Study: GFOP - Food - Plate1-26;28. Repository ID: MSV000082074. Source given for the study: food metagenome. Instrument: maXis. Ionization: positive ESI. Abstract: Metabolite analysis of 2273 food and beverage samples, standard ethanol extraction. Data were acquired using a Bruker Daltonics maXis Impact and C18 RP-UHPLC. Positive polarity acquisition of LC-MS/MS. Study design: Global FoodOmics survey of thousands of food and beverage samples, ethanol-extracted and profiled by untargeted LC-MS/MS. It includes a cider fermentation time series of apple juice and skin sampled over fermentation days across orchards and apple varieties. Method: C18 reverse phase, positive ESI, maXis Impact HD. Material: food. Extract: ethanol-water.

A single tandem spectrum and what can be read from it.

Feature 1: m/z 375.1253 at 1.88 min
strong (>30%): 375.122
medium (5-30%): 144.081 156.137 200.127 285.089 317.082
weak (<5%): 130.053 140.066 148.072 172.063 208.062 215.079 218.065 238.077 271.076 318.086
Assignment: Small ions: 156.137 C9H18NO+, 144.081 C10H10N+.
